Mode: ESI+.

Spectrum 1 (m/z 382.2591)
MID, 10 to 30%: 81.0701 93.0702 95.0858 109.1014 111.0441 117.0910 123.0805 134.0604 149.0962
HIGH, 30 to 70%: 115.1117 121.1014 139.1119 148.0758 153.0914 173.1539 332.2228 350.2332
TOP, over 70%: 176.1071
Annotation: Formula candidates: C21H36NO5+ 0.89. Assuming C21H36NO5+: main product ions: 350.2332 C20H32NO4+, 332.2228 C20H30NO3+, 176.1071 C11H14NO+, 173.1539 C10H21O2+, 153.0914 C9H13O2+, 149.0962 C10H13O+, 148.0758 C9H10NO+, 139.1119 C9H15O+, 134.0604 C8H8NO+, 123.0805 C8H11O+, 121.1014 C9H13+, 117.0910 C6H13O2+, 115.1117 C7H15O+, 111.0441 C6H7O2+, 109.1014 C8H13+, 95.0858 C7H11+, 93.0702 C7H9+, 81.0701 C6H9+. Mass differences fit CH4O to 350.2332. Elutes at 582 s.

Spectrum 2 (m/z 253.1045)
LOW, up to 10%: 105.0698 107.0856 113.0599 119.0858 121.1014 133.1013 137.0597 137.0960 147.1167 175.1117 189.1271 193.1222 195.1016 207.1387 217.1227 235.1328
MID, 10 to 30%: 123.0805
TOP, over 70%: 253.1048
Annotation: Ion formula probably C11H18NaO5+. Elutes at 372 s.
Peak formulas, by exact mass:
m/z 105.0698 C8H9+
m/z 107.0856 C8H11+
m/z 113.0599 C6H9O2+
m/z 119.0858 C9H11+
m/z 121.1014 C9H13+
m/z 123.0805 C8H11O+
m/z 133.1013 C10H13+
m/z 137.0597 C8H9O2+
m/z 137.0960 C9H13O+
m/z 195.1016 C11H15O3+ loss of H3NaO2
m/z 253.1048 C11H18NaO5+ precursor

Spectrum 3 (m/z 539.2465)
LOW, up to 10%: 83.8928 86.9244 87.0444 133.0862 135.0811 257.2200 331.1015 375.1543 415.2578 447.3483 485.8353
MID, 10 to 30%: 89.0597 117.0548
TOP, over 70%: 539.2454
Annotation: Formula candidates: C22H39N2O13+ 0.09. By mass alone: 135.0811 C9H11O+, 133.0862 C6H13O3+, 117.0548 C5H9O3+, 89.0597 C4H9O2+, 87.0444 C4H7O2+. Elutes at 370 s.

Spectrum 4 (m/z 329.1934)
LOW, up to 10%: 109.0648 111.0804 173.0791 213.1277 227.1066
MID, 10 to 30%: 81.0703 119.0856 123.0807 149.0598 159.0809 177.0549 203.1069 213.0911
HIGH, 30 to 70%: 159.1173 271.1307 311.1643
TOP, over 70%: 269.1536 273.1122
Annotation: By mass alone: 159.1173 C12H15+, 123.0807 C8H11O+, 119.0856 C9H11+, 111.0804 C7H11O+, 109.0648 C7H9O+, 81.0703 C6H9+. Elutes at 402 s.

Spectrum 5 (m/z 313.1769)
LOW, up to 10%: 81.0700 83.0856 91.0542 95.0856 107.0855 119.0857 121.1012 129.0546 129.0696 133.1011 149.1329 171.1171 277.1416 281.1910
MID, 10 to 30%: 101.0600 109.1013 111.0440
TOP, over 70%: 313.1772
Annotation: Formula candidates: C13H30O6P+ 0.08. By mass alone: 171.1171 C13H15+, 149.1329 C11H17+, 133.1011 C10H13+, 129.0696 C10H9+, 121.1012 C9H13+, 119.0857 C9H11+, 109.1013 C8H13+, 107.0855 C8H11+, 101.0600 C5H9O2+, 95.0856 C7H11+, 91.0542 C7H7+, 83.0856 C6H11+, 81.0700 C6H9+. Elutes at 550 s.

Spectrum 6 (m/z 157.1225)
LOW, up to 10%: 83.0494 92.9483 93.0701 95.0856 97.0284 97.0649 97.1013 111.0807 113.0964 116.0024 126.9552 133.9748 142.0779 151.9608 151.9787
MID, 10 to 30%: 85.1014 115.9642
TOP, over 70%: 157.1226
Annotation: The ion is C9H17O2+. Elutes at 476 s.
Peak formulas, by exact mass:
m/z 83.0494 C5H7O+ loss of C4H10O
m/z 85.1014 C6H13+ loss of C3H4O2
m/z 93.0701 C7H9+ loss of C2H8O2
m/z 95.0856 C7H11+ loss of C2H6O2
m/z 97.0649 C6H9O+ loss of C3H8O
m/z 97.1013 C7H13+ loss of C2H4O2
m/z 111.0807 C7H11O+ loss of C2H6O
m/z 113.0964 C7H13O+ loss of C2H4O
m/z 157.1226 C9H17O2+ precursor

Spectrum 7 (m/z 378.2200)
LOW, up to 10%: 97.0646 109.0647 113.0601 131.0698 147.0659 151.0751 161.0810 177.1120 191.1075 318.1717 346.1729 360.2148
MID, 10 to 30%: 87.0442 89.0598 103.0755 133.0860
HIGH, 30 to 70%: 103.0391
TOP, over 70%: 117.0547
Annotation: By mass alone: 133.0860 C6H13O3+, 117.0547 C5H9O3+, 103.0755 C5H11O2+, 103.0391 C4H7O3+, 89.0598 C4H9O2+, 87.0442 C4H7O2+. Elutes at 335 s.

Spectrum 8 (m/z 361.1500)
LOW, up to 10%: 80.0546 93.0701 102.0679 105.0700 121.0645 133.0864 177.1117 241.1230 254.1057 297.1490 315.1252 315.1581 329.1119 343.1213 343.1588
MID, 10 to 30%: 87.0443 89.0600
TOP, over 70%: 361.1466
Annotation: By mass alone: 133.0864 C6H13O3+, 105.0700 C8H9+, 93.0701 C7H9+, 89.0600 C4H9O2+, 87.0443 C4H7O2+. Elutes at 285 s.

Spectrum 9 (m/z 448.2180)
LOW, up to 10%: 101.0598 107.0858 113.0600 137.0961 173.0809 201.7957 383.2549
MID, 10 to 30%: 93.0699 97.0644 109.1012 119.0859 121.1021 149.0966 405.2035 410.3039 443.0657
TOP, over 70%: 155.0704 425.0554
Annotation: Ion formula probably C20H34NO10+. Elutes at 580 s.
Peak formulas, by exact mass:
m/z 93.0699 C7H9+
m/z 97.0644 C6H9O+
m/z 101.0598 C5H9O2+
m/z 107.0858 C8H11+
m/z 109.1012 C8H13+
m/z 113.0600 C6H9O2+
m/z 119.0859 C9H11+
m/z 121.1021 C9H13+
m/z 137.0961 C9H13O+
m/z 149.0966 C10H13O+
m/z 155.0704 C8H11O3+
m/z 173.0809 C8H13O4+

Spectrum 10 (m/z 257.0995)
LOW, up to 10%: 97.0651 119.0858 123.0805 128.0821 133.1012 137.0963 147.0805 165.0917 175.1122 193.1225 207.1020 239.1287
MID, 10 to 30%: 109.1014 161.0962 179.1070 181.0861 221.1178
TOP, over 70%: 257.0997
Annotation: By mass alone: 133.1012 C10H13+, 128.0821 C5H10N3O+, 119.0858 C9H11+, 97.0651 C6H9O+. Elutes at 325 s.

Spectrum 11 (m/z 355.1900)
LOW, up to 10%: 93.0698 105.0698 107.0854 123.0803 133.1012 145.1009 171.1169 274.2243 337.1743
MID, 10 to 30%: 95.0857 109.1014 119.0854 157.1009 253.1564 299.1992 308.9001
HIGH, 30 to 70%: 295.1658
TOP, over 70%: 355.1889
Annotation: Ion formula probably C22H27O4+. Elutes at 587 s.
Peak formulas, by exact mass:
m/z 93.0698 C7H9+
m/z 95.0857 C7H11+
m/z 105.0698 C8H9+
m/z 107.0854 C8H11+
m/z 109.1014 C8H13+
m/z 119.0854 C9H11+
m/z 123.0803 C8H11O+
m/z 133.1012 C10H13+
m/z 145.1009 C11H13+
m/z 157.1009 C12H13+
m/z 171.1169 C13H15+
m/z 355.1889 C22H27O4+ precursor

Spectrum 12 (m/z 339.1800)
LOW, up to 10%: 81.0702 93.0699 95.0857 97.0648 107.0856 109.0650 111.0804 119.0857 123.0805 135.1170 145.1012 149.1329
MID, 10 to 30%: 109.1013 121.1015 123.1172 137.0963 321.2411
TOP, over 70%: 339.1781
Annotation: By mass alone: 149.1329 C11H17+, 145.1012 C11H13+, 137.0963 C9H13O+, 135.1170 C10H15+, 123.1172 C9H15+, 123.0805 C8H11O+, 121.1015 C9H13+, 119.0857 C9H11+, 109.1013 C8H13+, 109.0650 C7H9O+, 107.0856 C8H11+, 97.0648 C6H9O+, 95.0857 C7H11+, 93.0699 C7H9+, 81.0702 C6H9+. Elutes at 597 s.

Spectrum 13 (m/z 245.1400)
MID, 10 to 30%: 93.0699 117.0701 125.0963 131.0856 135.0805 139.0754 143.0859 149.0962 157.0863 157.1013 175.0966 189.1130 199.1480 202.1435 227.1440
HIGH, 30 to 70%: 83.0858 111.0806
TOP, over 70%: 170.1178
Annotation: Likely formula C12H20O5 ([M+H]+, ion C12H21O5+). Elutes at 333 s.
Peak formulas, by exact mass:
m/z 83.0858 C6H11+
m/z 93.0699 C7H9+
m/z 111.0806 C7H11O+
m/z 117.0701 C9H9+
m/z 125.0963 C8H13O+
m/z 131.0856 C10H11+
m/z 135.0805 C9H11O+
m/z 139.0754 C8H11O2+
m/z 143.0859 C11H11+
m/z 149.0962 C10H13O+ loss of C2H8O4
m/z 157.0863 C8H13O3+ loss of C4H8O2
m/z 175.0966 C8H15O4+ loss of C4H6O
m/z 189.1130 C9H17O4+ loss of C3H4O

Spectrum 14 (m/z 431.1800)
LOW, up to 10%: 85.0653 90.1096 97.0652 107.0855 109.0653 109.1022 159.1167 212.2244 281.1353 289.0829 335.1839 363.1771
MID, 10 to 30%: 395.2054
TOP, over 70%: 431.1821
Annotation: By mass alone: 159.1167 C12H15+, 109.0653 C7H9O+, 107.0855 C8H11+, 97.0652 C6H9O+. Elutes at 531 s.

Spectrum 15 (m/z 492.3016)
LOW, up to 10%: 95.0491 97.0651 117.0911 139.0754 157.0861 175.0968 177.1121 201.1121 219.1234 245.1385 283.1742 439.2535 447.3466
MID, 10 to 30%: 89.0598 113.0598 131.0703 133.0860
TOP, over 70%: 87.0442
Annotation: [M+NH4]+ of C20H42O12; a weak lead is OCCOCCOCCOCCOCCOOCCOCCOCCOCCOCCO or something close to it. Likely class: Organooxygen compounds. Elutes at 225 s.
Peak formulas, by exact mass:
m/z 87.0442 C4H7O2+
m/z 89.0598 C4H9O2+
m/z 95.0491 C6H7O+
m/z 113.0598 C6H9O2+
m/z 131.0703 C6H11O3+
m/z 133.0860 C6H13O3+
m/z 157.0861 C8H13O3+
m/z 175.0968 C8H15O4+
m/z 177.1121 C8H17O4+
Chance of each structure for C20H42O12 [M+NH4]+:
OCCOCCOCCOCCOCCOOCCOCCOCCOCCOCCO, p=0.20
not listed, p=0.80

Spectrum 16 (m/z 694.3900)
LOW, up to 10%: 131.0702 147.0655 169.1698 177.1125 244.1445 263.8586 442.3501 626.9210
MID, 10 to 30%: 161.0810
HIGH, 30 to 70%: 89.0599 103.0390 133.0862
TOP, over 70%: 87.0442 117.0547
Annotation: [M+NH4]+ of C29H56O17; best candidate, uncertain: COC(=O)COCCOCCOCCOCCOCCOCCOCCOCCOCCOCCOCCOCCOCC(=O)O. Elutes at 330 s.
Peak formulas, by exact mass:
m/z 87.0442 C4H7O2+
m/z 89.0599 C4H9O2+
m/z 103.0390 C4H7O3+
m/z 117.0547 C5H9O3+
m/z 131.0702 C6H11O3+
m/z 133.0862 C6H13O3+
m/z 147.0655 C6H11O4+
m/z 161.0810 C7H13O4+
m/z 177.1125 C8H17O4+
Chance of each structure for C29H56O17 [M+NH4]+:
COC(=O)COCCOCCOCCOCCOCCOCCOCCOCCOCCOCCOCCOCCOCC(=O)O, p=0.61
not listed, p=0.39

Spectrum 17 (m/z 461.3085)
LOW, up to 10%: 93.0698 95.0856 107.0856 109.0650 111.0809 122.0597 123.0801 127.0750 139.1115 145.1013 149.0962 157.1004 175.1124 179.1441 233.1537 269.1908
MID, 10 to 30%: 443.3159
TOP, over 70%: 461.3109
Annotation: Likely formula C22H46O8 ([M+Na]+, ion C22H46NaO8+). This ion alone may not settle the call. Elutes at 461 s.
Peak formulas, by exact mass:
m/z 93.0698 C7H9+
m/z 95.0856 C7H11+
m/z 107.0856 C8H11+
m/z 109.0650 C7H9O+
m/z 111.0809 C7H11O+
m/z 123.0801 C8H11O+
m/z 127.0750 C7H11O2+
m/z 139.1115 C9H15O+
m/z 145.1013 C11H13+
m/z 149.0962 C10H13O+
m/z 157.1004 C12H13+
m/z 175.1124 C12H15O+
m/z 179.1441 C12H19O+
m/z 233.1537 C15H21O2+
m/z 461.3109 C22H46NaO8+ precursor

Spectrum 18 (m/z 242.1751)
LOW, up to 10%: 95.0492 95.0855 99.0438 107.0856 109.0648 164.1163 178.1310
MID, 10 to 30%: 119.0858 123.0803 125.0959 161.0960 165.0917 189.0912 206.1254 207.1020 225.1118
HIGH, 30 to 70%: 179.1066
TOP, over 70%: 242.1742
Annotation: Ion formula probably C13H24NO3+. Elutes at 336 s.
Peak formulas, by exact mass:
m/z 95.0492 C6H7O+
m/z 95.0855 C7H11+
m/z 99.0438 C5H7O2+
m/z 107.0856 C8H11+
m/z 109.0648 C7H9O+
m/z 119.0858 C9H11+
m/z 123.0803 C8H11O+
m/z 125.0959 C8H13O+
m/z 161.0960 C11H13O+ loss of C2H11NO2
m/z 165.0917 C10H13O2+ loss of C3H11NO
m/z 179.1066 C11H15O2+ loss of C2H9NO
m/z 242.1742 C13H24NO3+ precursor

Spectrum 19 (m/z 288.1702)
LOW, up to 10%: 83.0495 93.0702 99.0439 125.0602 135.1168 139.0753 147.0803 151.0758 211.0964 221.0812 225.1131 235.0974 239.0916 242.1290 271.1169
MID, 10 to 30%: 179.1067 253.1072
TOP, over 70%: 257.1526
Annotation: Formula candidates: C16H22N3O2+ 0.11. By mass alone: 135.1168 C10H15+, 125.0602 C7H9O2+, 93.0702 C7H9+, 83.0495 C5H7O+. Elutes at 265 s.

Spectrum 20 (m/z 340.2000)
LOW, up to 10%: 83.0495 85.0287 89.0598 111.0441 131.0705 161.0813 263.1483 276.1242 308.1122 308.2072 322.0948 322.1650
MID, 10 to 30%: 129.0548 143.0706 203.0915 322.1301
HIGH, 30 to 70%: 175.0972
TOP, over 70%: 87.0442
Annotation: By mass alone: 129.0548 C6H9O3+, 111.0441 C6H7O2+, 87.0442 C4H7O2+, 83.0495 C5H7O+. Elutes at 237 s.

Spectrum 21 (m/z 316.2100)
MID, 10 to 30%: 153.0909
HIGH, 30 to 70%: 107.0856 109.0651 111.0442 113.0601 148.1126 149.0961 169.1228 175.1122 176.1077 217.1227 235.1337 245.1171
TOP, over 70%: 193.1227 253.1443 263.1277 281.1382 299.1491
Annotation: By mass alone: 148.1126 C10H14N+, 113.0601 C6H9O2+, 111.0442 C6H7O2+, 109.0651 C7H9O+, 107.0856 C8H11+. Elutes at 281 s.

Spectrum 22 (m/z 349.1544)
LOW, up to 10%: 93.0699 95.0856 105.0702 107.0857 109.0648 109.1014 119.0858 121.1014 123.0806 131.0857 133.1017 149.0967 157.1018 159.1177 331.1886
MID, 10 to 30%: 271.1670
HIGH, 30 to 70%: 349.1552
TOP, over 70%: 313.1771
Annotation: Likely formula C18H27ClO3 ([M+Na]+, ion C18H27ClNaO3+). Elutes at 590 s.
Peak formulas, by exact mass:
m/z 95.0856 C7H11+
m/z 105.0702 C8H9+
m/z 107.0857 C8H11+
m/z 119.0858 C9H11+
m/z 123.0806 C8H11O+
m/z 149.0967 C10H13O+
m/z 271.1670 C16H24NaO2+ loss of C2H3ClO
m/z 313.1771 C18H26NaO3+ loss of HCl
m/z 349.1552 C18H27ClNaO3+ precursor
Chance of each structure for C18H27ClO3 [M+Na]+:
CCC1OC2C(Cl)CC1C2C=CCC=CCCCCC(=O)O, p=0.32
egregiachloride A, CCC(Cl)C1CC2OC2C1C=CCC=CCCCCC(=O)O, p=0.06
not listed, p=0.62

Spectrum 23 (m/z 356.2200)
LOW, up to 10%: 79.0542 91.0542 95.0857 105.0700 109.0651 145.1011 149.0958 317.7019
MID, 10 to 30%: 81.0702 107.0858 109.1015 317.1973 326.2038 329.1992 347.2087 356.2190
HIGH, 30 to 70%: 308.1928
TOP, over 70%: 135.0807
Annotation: By mass alone: 145.1011 C11H13+, 135.0807 C9H11O+, 109.1015 C8H13+, 109.0651 C7H9O+, 107.0858 C8H11+, 105.0700 C8H9+, 95.0857 C7H11+, 91.0542 C7H7+, 81.0702 C6H9+, 79.0542 C6H7+. Elutes at 412 s.

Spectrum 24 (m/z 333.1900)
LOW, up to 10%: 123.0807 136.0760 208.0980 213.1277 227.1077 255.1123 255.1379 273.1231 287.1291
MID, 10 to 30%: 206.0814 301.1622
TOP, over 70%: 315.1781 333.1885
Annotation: Formula candidates: C15H26N4NaO3+ 0.10. Elutes at 269 s.

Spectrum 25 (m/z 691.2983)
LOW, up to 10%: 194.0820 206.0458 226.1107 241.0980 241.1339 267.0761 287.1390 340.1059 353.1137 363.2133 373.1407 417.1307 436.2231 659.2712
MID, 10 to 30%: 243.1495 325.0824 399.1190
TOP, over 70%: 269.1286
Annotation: Ion formula probably C36H43N4O10+. Elutes at 557 s.
Peak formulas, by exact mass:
m/z 241.0980 C14H13N2O2+
m/z 241.1339 C15H17N2O+
m/z 243.1495 C15H19N2O+
m/z 269.1286 C16H17N2O2+
m/z 287.1390 C16H19N2O3+
m/z 325.0824 C17H13N2O5+
m/z 373.1407 C19H21N2O6+
m/z 399.1190 C20H19N2O7+
m/z 417.1307 C20H21N2O8+
m/z 436.2231 C25H30N3O4+
m/z 659.2712 C35H39N4O9+ loss of CH4O

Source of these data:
Species: Pseudo-nitzschia delicatissima
Instrument: Q-Exactive
Study design: Untargeted metabolomics of dissolved organic matter from cultures of five Pseudo-nitzschia species and from coastal seawater samples. Cultures were sampled as filtered (DOM) or unfiltered material, alongside culture medium and procedure blanks.
Material: culture dissolved organic matter
Extract: filtered (DOM)
Title: Pseudonitzschia Metabolomes
